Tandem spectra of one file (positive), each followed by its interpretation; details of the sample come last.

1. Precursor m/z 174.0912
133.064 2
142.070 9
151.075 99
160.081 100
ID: Best ion formula, uncertain: C11H12NO+. This spectrum alone may not be enough to confirm it. Much of the strong signal is not assigned to this ion. tR 2.8 min.

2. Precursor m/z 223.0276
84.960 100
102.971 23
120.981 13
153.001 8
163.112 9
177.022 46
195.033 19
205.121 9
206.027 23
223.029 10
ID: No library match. No confident formula. Precursor loses CO to 195.033, CH2O2 to 177.022. tR 2.9 min.

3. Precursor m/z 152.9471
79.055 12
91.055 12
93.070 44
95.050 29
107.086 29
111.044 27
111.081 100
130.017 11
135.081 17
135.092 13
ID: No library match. No confident formula. tR 3.0 min.

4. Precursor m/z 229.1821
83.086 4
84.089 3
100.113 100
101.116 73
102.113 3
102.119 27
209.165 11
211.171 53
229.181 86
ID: The ion is C12H23N2O2+. What was isolated is the M+2 isotope of that ion. tR 3.0 min.

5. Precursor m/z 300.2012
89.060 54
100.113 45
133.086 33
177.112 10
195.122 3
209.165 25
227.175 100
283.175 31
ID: The ion is C12H30NO7+. Likely class: Organooxygen compounds. (p = 1.00). tR 3.0 min.
Peaks:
283.175 C12H27O7+ (loss of NH3)
133.086 C6H13O3+
89.060 C4H9O2+

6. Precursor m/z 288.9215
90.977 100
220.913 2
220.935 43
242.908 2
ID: Likely inorganic or metal-containing ion. A better scan would help confirm this. (p = 0.78). tR 3.0 min.

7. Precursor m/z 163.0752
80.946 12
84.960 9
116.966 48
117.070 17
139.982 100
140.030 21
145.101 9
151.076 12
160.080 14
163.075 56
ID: Best ion formula, uncertain: C10H11O2+. Much of the strong signal is not assigned to this ion. tR 3.1 min.

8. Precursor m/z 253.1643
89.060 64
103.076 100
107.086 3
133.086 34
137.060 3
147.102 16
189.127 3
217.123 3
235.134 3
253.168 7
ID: [M+H]+ of C11H24O6, probably 2,5,8,11,14-Pentaoxahexadecan-16-ol, COCCOCCOCCOCCOCCO. Likely class: Organooxygen compounds. (p = 0.82). tR 3.2 min.
Peaks:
253.168 precursor
147.102 C7H15O3+ (piece *CCOCCOCCOC)
133.086 C6H13O3+
103.076 C5H11O2+ (piece *CCOCCOC)
89.060 C4H9O2+
Ranked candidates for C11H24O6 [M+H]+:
2,5,8,11,14-Pentaoxahexadecan-16-ol, COCCOCCOCCOCCOCCO, p=0.82
other, p=0.18

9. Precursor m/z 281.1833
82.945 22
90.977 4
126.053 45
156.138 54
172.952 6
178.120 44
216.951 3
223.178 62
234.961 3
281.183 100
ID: C13H26N2NaO3+; most likely C13H26N2O3 as [M+Na]+. No structure assigned. Likely class: Carboxylic acids and derivatives. (p = 0.77). tR 3.3 min.
Peaks:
281.183 precursor
223.178 C11H24N2NaO+ (loss of C2H2O2)
178.120 C9H17NNaO+
156.138 C9H18NO+
126.053 C4H9NNaO2+
Ranked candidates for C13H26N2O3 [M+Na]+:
2-[3-(hexanoylamino)propyl-dimethylazaniumyl]acetate, CCCCCC(=O)NCCC[N+](C)(C)CC(=O)[O-], p=0.45
other, p=0.55

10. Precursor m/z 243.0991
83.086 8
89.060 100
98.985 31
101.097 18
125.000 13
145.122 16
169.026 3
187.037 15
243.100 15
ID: Tentatively 2-(2-butoxyethoxy)ethyl dihydrogen phosphate, CCCCOCCOCCOP(=O)(O)O (C8H19O6P, [M+H]+). Likely class: Organic phosphoric acids and derivatives. (p = 0.66). tR 3.3 min.
Peaks:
243.100 precursor
187.037 C4H12O6P+ (loss of C4H8)
145.122 C8H17O2+ (loss of H3PO4)
125.000 C2H6O4P+
101.097 C6H13O+
98.985 H4O4P+
89.060 C4H9O2+
83.086 C6H11+
Ranked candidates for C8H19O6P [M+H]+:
2-(2-butoxyethoxy)ethyl dihydrogen phosphate, CCCCOCCOCCOP(=O)(O)O, p=0.66
other, p=0.34

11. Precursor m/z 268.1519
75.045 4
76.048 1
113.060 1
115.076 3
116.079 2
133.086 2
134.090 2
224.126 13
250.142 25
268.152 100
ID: C12H23NNaO4+; most likely C12H23NO4 as [M+Na]+. No structure assigned. (p = 0.81). tR 3.4 min.
Peaks:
268.152 precursor
250.142 C12H21NNaO3+ (loss of H2O)
224.126 C10H19NNaO3+ (loss of C2H4O)
133.086 C6H13O3+
115.076 C6H11O2+
113.060 C6H9O2+
75.045 C3H7O2+

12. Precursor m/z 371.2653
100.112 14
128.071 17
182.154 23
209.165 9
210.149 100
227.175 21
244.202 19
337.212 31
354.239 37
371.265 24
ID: [M+H]+ of C18H34N4O4, probably N'-[6-[(6-amino-6-oxohexanoyl)amino]hexyl]hexanediamide, NC(=O)CCCCC(=O)NCCCCCCNC(=O)CCCCC(N)=O. (p = 0.76). tR 3.4 min.
Peaks:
371.265 precursor
354.239 C18H32N3O4+ (loss of NH3)
244.202 C12H26N3O2+ (piece *NCCCCCCNC(=O)CCCCC(N)=O)
227.175 C12H23N2O2+ (piece *CCCCCCNC(=O)CCCCC(N)=O)
210.149 C12H20NO2+
209.165 C12H21N2O+
182.154 C11H20NO+
128.071 C6H10NO2+ (piece *C(=O)CCCCC(N)=O)
100.112 C6H14N+
Ranked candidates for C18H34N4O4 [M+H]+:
N'-[6-[(6-amino-6-oxohexanoyl)amino]hexyl]hexanediamide, NC(=O)CCCCC(=O)NCCCCCCNC(=O)CCCCC(N)=O, p=0.76
other, p=0.24

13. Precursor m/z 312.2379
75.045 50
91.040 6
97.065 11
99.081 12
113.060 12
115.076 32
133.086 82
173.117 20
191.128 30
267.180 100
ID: C14H34NO6+; most likely C14H30O6 as [M+NH4]+. No structure assigned. (p = 0.79). tR 3.4 min.
Peaks:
267.180 C12H27O6+ (loss of C2H7N)
133.086 C6H13O3+
115.076 C6H11O2+
113.060 C6H9O2+
99.081 C6H11O+
97.065 C6H9O+
91.040 C3H7O3+
75.045 C3H7O2+

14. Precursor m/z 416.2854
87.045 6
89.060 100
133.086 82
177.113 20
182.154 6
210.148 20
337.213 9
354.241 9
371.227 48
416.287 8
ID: Best ion formula, uncertain: C18H42NO9+. Likely class: Organooxygen compounds. (p = 0.84). tR 3.6 min.
Peaks:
416.287 precursor
210.148 C12H20NO2+
182.154 C11H20NO+
177.113 C8H17O4+
133.086 C6H13O3+
89.060 C4H9O2+
87.045 C4H7O2+

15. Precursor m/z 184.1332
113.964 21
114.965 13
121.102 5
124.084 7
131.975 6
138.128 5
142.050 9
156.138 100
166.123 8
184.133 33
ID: C10H18NO2+; most likely C10H17NO2 as [M+H]+. No structure assigned. (p = 0.89). tR 3.6 min.
Peaks:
184.133 precursor
166.123 C10H16NO+ (loss of H2O)
156.138 C9H18NO+ (loss of CO)
138.128 C9H16N+ (loss of CH2O2)
121.102 C9H13+ (loss of CH5NO2)
Ranked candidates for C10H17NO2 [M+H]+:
Methyprylon, CCC1(CC)C(=O)NCC(C)C1=O, p=0.07
3-butan-2-yl-3-methylpiperidine-2,5-dione, CCC(C)C1(C)CC(=O)CNC1=O, p=0.03
other, p=0.90

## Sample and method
Source given for the study: environmental samples
Acquired on: Q Exactive
Preparation in this study: XAD resin in situ extraction of marine sediment; methanol elution; LC-MS/MS on Q Exactive.
Sample: material: marine sediment; extract: XAD resin in situ extraction
Data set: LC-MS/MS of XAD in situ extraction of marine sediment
